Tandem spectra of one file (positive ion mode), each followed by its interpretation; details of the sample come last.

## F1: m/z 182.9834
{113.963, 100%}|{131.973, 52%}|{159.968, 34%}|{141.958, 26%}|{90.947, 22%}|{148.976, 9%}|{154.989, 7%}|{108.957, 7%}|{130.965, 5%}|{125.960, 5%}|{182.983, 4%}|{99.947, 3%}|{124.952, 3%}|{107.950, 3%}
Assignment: Reads as iron adduct ion (FeC5H7N2O2+). RT = 4.3 min

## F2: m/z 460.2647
{119.085, 100%} C9H11+|{133.064, 41%} C9H9O+|{135.079, 28%} C9H11O+|{107.085, 9%} C8H11+|{281.136, 8%} C15H21O5+|{263.125, 7%} C15H19O4+|{147.116, 3%}|{415.209, 3%}|{129.054, 3%}|{91.053, 2%}|{151.074, 2%}|{147.064, 2%}|{111.043, 2%}|{113.059, 1%}
Assignment: Ion C26H38NO6+, likely [M+NH4]+ of C26H34O6; structure open. This scan alone may not settle the call. RT = 4.9 min

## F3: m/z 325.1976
{209.115, 100%} C12H17O3+|{237.110, 95%} C13H17O4+|{269.136, 21%} C14H21O5+|{293.172, 9%} C17H25O4+|{153.053, 8%} C8H9O3+|{181.048, 5%} C9H9O4+|{191.105, 5%} C12H15O2+|{325.198, 5%} C18H29O5+ precursor|{111.043, 5%} C6H7O2+|{251.125, 3%}|{115.038, 3%}|{219.100, 3%}|{181.120, 2%}|{163.110, 2%}
Assignment: Ion C18H29O5+, likely [M+H]+ of C18H28O5; structure open. RT = 4.9 min

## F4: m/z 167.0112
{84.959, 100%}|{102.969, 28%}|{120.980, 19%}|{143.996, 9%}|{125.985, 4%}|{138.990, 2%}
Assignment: Likely inorganic or metal-containing ion. RT = 4.0 min

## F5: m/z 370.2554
{237.110, 100%}|{220.077, 78%}|{209.116, 63%} C12H17O3+|{269.136, 48%} C14H21O5+|{325.198, 44%} C18H29O5+|{293.172, 28%} C17H25O4+|{81.069, 4%} C6H9+|{191.105, 3%}|{192.045, 3%}|{124.086, 2%}|{181.048, 2%}|{265.816, 2%}|{135.117, 2%}|{197.073, 2%}
Assignment: The ion is C20H36NO5+. This scan alone may not settle the call. RT = 4.9 min.
Structure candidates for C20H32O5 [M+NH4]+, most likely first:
  PGI2, CCCCCC(O)C=CC1C(O)CC2OC(=CCCCC(=O)O)CC21, p=0.15
  Prostaglandin E2, CCCCCC(O)C=CC1C(O)CC(=O)C1CC=CCCCC(=O)O, p=0.10
  CC(C)(C)OC(=O)OC12CC3CC(C1)CC(C(=O)OC(C)(C)C)(C3)C2, p=0.03
  something else, p=0.72

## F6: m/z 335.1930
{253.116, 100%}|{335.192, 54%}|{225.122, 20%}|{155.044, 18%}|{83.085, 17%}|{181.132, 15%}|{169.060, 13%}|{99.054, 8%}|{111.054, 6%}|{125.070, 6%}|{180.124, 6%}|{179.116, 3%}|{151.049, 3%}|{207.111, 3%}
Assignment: Candidate ion formulas, none certain: C18H27N2O4+ (91% of fragment height). Top candidate: [M+H]+ of C18H26N2O4. If C18H27N2O4+: main product ions: 253.116 C12H17N2O4+, 225.122 C11H17N2O3+, 181.132 C10H17N2O+, 169.060 C7H9N2O3+, 155.044 C6H7N2O3+, 125.070 C6H9N2O+, 111.054 C5H7N2O+, 99.054 C4H7N2O+, 83.085 C6H11+. RT = 4.0 min

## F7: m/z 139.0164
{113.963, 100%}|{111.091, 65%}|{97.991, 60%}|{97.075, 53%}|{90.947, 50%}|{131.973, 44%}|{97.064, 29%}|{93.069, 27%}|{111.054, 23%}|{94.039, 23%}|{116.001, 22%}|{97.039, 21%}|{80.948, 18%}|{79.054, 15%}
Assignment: Likely inorganic or metal-containing ion. This scan alone may not settle the call. RT = 4.4 min

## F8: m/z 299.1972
{215.105, 100%} C14H15O2+|{257.151, 43%} C17H21O2+|{197.094, 10%} C14H13O+|{182.071, 3%}|{107.048, 2%}|{187.110, 2%}|{225.100, 1%}
Assignment: Ion C20H27O2+, likely [M+H]+ of C20H26O2; structure open. RT = 4.9 min.
Structure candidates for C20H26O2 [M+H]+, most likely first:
  Cc1cc(O)c(C(C)C)cc1-c1cc(C(C)C)c(O)cc1C, p=0.27
  Cc1cc(O)c(-c2c(O)cc(C)cc2C(C)C)c(C(C)C)c1, p=0.06
  Cc1cc(-c2cc(C)cc(C(C)C)c2O)c(O)c(C(C)C)c1, p=0.06
  Cc1cc(-c2cc(C)c(O)cc2C(C)C)c(C(C)C)cc1O, p=0.05
  Cc1cc(-c2cc(C)c(O)c(C(C)C)c2)cc(C(C)C)c1O, p=0.04
  something else, p=0.52

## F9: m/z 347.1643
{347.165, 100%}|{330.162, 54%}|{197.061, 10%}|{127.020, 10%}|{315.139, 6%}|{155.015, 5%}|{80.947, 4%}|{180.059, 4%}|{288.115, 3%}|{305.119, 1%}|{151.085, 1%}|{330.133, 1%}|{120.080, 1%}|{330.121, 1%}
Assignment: Losses from the precursor: CH4O to 315.139. Candidate ion formulas, none certain: C20H27O3S+ (77% of fragment height). RT = 4.0 min

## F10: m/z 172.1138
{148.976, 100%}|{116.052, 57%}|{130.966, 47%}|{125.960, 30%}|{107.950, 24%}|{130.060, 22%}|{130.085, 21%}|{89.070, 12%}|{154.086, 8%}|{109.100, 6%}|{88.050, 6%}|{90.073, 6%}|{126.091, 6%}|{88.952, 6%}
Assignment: The ion is C9H18NS+. This scan alone may not settle the call. Much of the strong signal is not assigned to this ion. RT = 4.8 min

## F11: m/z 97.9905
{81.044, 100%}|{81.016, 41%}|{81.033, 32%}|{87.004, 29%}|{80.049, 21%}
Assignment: Reads as magnesium adduct ion (MgC2H4NS+). This scan alone may not settle the call. RT = 3.9 min

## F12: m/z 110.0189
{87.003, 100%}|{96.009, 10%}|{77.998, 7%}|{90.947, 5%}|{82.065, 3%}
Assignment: Reads as magnesium adduct ion (MgC2H4N3O+). This scan alone may not settle the call. RT = 4.4 min

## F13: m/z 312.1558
{227.069, 100%} C14H11O3+ (piece *C(=O)C=CC=CC=Cc1ccc2c(c1)OCO2)|{112.075, 57%} C6H10NO+ (piece *C(=O)N1CCCCC1)|{169.063, 46%} C12H9O+|{312.155, 19%} C19H22NO3+ precursor|{199.074, 19%} C13H11O2+ (piece *C=CC=CC=Cc1ccc2c(c1)OCO2)|{197.057, 17%} C13H9O2+|{141.069, 16%} C11H9+|{86.096, 7%} C5H12N+ (piece *N1CCCCC1)|{161.059, 4%}|{131.048, 4%}|{164.106, 3%}|{84.080, 3%}|{187.073, 3%}|{189.113, 2%}
Assignment: [M+H]+ of C19H21NO3, probably Piperettine, O=C(C=CC=CC=Cc1ccc2c(c1)OCO2)N1CCCCC1. Class: Benzodioxoles. RT = 4.8 min.
Structure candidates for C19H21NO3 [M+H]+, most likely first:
  Piperettine, O=C(C=CC=CC=Cc1ccc2c(c1)OCO2)N1CCCCC1, p=0.71
  something else, p=0.29

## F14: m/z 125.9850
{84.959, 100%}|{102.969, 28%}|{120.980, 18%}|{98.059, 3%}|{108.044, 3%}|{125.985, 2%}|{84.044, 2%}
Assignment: Reads as calcium adduct ion (CaC3H4NO2+). RT = 4.2 min

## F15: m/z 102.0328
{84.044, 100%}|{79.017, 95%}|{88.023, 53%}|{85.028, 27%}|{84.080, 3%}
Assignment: Unassigned. RT = 4.8 min

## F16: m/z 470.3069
{175.095, 100%} C8H15O4+|{323.146, 58%}|{267.120, 32%} C14H19O5+|{379.208, 31%}|{323.183, 20%} C18H27O5+|{219.173, 18%} C15H23O+|{163.110, 15%} C11H15O+|{83.049, 13%} C5H7O+|{341.157, 12%} C17H25O7+|{149.059, 11%} C9H9O2+|{107.048, 10%} C7H7O+|{101.059, 5%} C5H9O2+|{371.159, 4%}|{127.074, 3%}
Assignment: Ion C25H44NO7+, likely [M+NH4]+ of C25H40O7; structure open. RT = 5.0 min.
Structure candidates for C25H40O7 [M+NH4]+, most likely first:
  CCC(=O)OCC(CO)(CO)COC(=O)CCc1cc(C(C)(C)C)c(O)c(C(C)(C)C)c1 (in silico), p=0.20
  something else, p=0.80

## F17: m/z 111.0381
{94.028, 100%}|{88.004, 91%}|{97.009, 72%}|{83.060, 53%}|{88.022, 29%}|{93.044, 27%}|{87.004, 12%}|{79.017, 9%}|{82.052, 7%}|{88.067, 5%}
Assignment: Unknown. RT = 4.7 min

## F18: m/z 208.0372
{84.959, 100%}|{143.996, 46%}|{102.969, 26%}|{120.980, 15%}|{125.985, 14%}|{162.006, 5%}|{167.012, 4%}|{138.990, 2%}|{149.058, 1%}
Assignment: Reads as calcium adduct ion (CaC7H10N3O2+). RT = 4.3 min

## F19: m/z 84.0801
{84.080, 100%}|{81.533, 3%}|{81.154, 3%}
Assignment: Tentative composition C5H10N+. Possibly formed in the source. RT = 4.7 min

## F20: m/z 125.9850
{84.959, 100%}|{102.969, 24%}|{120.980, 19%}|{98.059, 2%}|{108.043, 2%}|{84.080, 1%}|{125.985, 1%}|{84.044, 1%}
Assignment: Reads as calcium adduct ion (CaC3H4NO2+). RT = 4.7 min

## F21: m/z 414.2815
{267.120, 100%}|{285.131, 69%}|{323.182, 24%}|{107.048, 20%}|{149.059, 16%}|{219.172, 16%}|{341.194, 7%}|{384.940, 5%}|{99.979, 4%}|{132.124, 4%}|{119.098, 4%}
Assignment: The ion is C22H40NO6+. Much of the strong signal is not assigned to this ion. RT = 4.3 min

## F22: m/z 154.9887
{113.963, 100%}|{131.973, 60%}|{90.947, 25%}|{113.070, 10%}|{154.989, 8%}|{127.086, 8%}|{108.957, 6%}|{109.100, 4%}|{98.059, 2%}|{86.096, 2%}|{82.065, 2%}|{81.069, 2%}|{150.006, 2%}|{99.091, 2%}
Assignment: Likely inorganic or metal-containing ion. RT = 4.7 min

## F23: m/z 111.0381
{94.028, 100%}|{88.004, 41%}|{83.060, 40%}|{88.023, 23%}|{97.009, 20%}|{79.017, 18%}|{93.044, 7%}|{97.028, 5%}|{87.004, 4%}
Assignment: No annotation. RT = 4.2 min

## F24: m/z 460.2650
{119.085, 100%} C9H11+|{135.079, 25%} C9H11O+|{391.143, 23%}|{414.160, 6%}|{107.085, 6%} C8H11+|{415.210, 4%}|{409.153, 4%}|{373.132, 3%}|{281.136, 3%}|{147.064, 2%}|{129.053, 2%}|{111.043, 2%}|{91.054, 2%}|{133.064, 2%}
Assignment: [M+Na]+ of C25H35N5O2; best candidate, uncertain: N=C(N)c1ccc(OCCCC2CCN(CCCOc3ccc(C(=N)N)cc3)CC2)cc1. This scan alone may not settle the call. RT = 4.3 min.
Structure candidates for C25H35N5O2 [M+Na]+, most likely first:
  N=C(N)c1ccc(OCCCC2CCN(CCCOc3ccc(C(=N)N)cc3)CC2)cc1, p=0.58
  something else, p=0.42

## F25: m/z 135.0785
{107.085, 100%} C8H11+|{105.069, 11%} C8H9+|{91.054, 11%} C7H7+|{135.079, 11%} C9H11O+ precursor|{109.064, 5%} C7H9O+|{79.054, 3%}|{124.051, 1%}
Assignment: Ion C9H11O+, likely [M+H]+ of C9H10O; structure open. Class: Benzene and substituted derivatives. RT = 4.5 min.
Structure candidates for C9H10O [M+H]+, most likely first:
  3,4-Dimethylbenzaldehyde, Cc1ccc(C=O)cc1C, p=0.15
  2,4-Dimethylbenzaldehyde, Cc1ccc(C=O)c(C)c1, p=0.07
  3,5-Dimethylbenzaldehyde, Cc1cc(C)cc(C=O)c1, p=0.04
  something else, p=0.74

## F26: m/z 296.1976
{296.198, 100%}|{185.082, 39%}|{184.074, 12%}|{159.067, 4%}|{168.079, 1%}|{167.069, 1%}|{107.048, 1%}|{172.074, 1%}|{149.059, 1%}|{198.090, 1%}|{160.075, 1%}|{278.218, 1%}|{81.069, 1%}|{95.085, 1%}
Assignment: Candidate ion formulas, none certain: C20H26NO+ (82% of fragment height). Top candidate: [M+H]+ of C20H25NO. RT = 4.8 min

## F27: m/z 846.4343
{119.084, 100%} C9H11+|{135.079, 29%} C9H11O+|{415.208, 17%} C24H31O6+|{281.136, 5%} C15H21O5+|{107.085, 5%} C8H11+|{129.053, 3%}|{147.064, 3%}|{133.064, 2%}|{111.043, 2%}|{91.053, 1%}
Assignment: [2M+NH4]+ of C24H30O6; a weak lead is Dimethyldibenzylidene sorbitol, Cc1ccc(C2OC3COC(c4ccc(C)c(C)c4)OC3C(C(O)CO)O2)cc1C or something close to it. Another ion of the same compound would help confirm this. RT = 4.5 min

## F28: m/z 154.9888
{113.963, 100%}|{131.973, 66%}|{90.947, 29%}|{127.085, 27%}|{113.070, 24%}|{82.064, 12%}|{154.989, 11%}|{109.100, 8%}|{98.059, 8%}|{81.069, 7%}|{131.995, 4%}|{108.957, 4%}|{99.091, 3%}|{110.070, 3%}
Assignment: Likely inorganic or metal-containing ion. RT = 4.1 min

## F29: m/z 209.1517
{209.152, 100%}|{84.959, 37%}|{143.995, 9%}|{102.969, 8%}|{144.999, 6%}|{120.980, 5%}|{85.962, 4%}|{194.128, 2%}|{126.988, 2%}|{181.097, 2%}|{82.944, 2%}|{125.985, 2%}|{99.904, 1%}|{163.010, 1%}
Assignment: The ion is C13H21O2+. This scan alone may not settle the call. RT = 4.1 min

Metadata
Source: Homo sapiens
Mass spectrometer: Q Exactive
Method: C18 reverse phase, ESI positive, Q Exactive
Clinical group: no disease reported
Material: tooth powder
Extract: methanol-water (1:1)
Data set: phase2 1000 teeth
